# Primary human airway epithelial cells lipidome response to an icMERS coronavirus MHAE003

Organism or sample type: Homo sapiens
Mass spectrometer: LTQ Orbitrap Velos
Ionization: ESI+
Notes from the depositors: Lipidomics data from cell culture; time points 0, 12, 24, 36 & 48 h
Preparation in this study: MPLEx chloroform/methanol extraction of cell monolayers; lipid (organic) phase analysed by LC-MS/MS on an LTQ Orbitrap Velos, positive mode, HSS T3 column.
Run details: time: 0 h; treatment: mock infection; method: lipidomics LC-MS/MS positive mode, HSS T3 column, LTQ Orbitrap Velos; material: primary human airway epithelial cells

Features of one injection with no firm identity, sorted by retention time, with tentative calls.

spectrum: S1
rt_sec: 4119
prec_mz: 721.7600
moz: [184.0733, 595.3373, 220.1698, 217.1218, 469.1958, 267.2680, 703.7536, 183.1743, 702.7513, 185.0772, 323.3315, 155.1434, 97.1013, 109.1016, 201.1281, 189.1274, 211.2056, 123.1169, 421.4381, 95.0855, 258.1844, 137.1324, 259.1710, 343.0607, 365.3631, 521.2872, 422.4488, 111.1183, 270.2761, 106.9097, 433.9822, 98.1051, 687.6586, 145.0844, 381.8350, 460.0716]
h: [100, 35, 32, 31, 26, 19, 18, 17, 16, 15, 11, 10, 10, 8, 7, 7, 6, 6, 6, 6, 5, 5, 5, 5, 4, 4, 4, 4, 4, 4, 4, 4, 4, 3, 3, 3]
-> Mass differences fit H2O to 703.7536. By mass alone: 137.1324 C10H17+, 123.1169 C9H15+, 109.1016 C8H13+, 97.1013 C7H13+, 95.0855 C7H11+.

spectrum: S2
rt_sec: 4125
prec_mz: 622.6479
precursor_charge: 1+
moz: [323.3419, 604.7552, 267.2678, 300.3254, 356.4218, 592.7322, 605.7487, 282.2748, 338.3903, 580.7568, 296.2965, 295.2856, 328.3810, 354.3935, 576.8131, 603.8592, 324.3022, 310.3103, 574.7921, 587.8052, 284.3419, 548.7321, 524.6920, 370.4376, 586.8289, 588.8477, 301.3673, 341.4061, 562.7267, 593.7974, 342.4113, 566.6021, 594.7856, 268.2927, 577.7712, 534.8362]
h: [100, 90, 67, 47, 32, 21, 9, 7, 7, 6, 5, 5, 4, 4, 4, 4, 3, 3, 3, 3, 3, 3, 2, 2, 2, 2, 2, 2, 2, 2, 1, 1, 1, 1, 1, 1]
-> Ion formula probably C41H84NO2+. A better scan would help confirm this.

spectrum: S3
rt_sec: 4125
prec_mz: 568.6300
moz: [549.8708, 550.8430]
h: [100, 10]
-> Likely inorganic or metal-containing ion.

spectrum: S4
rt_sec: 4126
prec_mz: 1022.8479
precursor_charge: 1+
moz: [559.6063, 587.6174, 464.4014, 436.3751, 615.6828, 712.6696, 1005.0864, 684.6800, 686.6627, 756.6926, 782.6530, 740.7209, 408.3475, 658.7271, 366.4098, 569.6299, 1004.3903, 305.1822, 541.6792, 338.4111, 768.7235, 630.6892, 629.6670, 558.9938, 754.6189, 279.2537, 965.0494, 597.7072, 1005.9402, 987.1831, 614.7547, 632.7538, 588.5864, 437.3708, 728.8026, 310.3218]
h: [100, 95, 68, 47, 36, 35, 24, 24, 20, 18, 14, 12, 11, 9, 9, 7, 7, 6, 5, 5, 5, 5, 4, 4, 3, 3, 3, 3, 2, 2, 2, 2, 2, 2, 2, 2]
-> Ion formula probably C68H112NO5+. Another ion of the same compound would help confirm this.

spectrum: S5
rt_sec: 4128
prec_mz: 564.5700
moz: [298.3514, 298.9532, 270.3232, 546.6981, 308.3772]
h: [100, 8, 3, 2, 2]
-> Ion formula probably C37H74NO2+. Much of the strong signal is not assigned to this ion.

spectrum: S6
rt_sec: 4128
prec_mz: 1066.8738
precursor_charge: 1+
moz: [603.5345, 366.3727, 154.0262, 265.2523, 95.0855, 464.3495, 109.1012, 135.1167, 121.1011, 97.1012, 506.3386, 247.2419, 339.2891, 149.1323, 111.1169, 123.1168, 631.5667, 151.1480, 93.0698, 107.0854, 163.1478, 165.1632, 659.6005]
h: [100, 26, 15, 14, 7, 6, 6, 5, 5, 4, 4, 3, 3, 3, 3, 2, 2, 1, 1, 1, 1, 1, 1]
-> By mass alone: 135.1167 C10H15+, 109.1012 C8H13+, 95.0855 C7H11+.

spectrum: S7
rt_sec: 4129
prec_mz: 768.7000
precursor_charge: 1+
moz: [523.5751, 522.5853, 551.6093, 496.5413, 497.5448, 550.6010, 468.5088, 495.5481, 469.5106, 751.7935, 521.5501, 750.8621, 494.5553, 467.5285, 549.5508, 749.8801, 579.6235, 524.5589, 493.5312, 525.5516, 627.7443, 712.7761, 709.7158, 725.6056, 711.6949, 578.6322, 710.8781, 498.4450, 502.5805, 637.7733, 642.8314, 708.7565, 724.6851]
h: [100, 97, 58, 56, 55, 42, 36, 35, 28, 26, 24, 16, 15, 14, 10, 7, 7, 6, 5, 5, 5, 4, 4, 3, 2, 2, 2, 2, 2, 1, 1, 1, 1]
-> Ion formula probably C47H92NO6+. What was isolated is the M+2 isotope of that ion.

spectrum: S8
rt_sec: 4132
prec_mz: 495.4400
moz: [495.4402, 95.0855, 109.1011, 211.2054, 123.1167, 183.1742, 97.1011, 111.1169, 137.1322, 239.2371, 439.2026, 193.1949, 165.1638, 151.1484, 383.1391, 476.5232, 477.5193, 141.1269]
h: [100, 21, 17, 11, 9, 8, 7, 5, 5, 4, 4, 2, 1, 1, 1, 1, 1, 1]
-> Ion formula probably C31H59O4+.
Annotated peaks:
495.4402: C31H59O4+ (precursor)
239.2371: C16H31O+
211.2054: C14H27O+
193.1949: C14H25+
183.1742: C12H23O+
165.1638: C12H21+
151.1484: C11H19+
137.1322: C10H17+
123.1167: C9H15+
111.1169: C8H15+
109.1011: C8H13+
97.1011: C7H13+
95.0855: C7H11+

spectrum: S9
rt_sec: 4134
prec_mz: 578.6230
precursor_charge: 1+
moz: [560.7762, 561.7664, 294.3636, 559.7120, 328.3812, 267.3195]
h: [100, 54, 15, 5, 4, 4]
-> Ion formula probably C39H80NO+. A better scan would help confirm this.

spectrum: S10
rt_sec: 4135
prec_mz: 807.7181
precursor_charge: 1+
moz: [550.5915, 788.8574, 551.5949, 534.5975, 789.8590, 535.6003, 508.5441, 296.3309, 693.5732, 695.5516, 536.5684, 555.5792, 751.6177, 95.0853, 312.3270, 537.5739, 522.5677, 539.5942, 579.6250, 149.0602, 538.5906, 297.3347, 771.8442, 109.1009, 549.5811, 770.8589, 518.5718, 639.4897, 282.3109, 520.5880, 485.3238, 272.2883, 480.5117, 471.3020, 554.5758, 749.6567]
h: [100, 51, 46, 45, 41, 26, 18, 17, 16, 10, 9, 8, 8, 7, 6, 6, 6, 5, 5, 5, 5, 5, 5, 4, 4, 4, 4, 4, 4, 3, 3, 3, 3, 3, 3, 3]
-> Ion formula probably C49H95N2O6+. Another ion of the same compound would help confirm this.
Annotated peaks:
693.5732: C41H77N2O6+
555.5792: C35H75N2O2+
550.5915: C37H76NO+
538.5906: C36H76NO+
537.5739: C35H73N2O+
534.5975: C37H76N+
508.5441: C34H70NO+
312.3270: C20H42NO+
296.3309: C20H42N+
149.0602: C9H9O2+
95.0853: C7H11+

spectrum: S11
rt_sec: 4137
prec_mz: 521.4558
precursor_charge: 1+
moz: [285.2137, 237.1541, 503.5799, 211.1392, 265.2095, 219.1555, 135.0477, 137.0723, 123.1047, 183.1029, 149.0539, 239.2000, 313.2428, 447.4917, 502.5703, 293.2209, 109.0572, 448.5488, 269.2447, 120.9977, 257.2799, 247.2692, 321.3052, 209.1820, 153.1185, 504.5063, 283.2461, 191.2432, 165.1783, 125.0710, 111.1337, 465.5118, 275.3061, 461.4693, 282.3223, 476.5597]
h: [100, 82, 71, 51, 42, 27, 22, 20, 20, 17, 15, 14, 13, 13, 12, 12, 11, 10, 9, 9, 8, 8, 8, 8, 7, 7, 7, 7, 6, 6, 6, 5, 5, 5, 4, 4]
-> Ion formula C33H61O4+; adduct and structure open. A better scan would help confirm this.

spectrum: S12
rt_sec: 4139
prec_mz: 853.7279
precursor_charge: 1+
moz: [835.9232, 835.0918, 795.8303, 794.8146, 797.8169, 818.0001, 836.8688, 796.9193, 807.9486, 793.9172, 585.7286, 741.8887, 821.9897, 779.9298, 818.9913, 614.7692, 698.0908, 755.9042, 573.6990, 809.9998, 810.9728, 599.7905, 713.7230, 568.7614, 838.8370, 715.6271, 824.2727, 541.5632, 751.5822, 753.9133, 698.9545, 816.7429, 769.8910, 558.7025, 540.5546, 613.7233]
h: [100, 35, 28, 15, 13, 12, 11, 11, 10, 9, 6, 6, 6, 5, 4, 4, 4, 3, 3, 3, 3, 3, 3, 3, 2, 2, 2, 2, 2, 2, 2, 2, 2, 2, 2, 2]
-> Ion formula probably C55H97O6+. A better scan would help confirm this.

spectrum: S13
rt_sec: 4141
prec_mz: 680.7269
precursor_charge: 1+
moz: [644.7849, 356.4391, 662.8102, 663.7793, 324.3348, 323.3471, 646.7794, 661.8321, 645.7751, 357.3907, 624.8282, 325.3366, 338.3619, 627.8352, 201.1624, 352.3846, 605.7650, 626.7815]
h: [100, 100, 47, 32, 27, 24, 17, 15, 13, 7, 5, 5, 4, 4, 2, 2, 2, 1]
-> Likely inorganic or metal-containing ion. A better scan would help confirm this.

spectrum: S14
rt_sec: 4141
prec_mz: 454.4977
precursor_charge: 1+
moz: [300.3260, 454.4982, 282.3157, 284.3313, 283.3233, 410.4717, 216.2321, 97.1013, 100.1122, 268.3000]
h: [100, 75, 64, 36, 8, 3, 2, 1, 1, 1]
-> Likely formula C30H64NO ([M]+, ion C30H64NO+).
Annotated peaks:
454.4982: C30H64NO+ (precursor)
300.3260: C19H42NO+
284.3313: C19H42N+
282.3157: C19H40N+

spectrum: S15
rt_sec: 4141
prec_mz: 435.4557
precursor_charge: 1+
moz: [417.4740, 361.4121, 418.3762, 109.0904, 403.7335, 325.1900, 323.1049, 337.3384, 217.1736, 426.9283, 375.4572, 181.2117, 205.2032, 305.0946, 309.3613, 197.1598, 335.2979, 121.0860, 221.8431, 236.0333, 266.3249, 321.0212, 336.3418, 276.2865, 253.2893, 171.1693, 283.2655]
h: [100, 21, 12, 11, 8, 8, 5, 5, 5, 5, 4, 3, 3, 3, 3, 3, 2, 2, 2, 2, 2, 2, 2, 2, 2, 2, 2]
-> Ion formula C30H59O+; adduct and structure open. A better scan would help confirm this. Much of the strong signal is not assigned to this ion.

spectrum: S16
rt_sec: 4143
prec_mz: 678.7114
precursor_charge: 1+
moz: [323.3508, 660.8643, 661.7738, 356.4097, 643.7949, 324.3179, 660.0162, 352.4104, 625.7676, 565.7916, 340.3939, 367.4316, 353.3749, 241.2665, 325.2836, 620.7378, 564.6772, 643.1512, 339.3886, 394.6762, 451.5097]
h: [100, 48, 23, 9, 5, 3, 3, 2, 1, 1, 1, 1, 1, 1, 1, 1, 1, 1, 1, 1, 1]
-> Ion formula probably C45H92NO2+. A better scan would help confirm this. Much of the strong signal is not assigned to this ion.
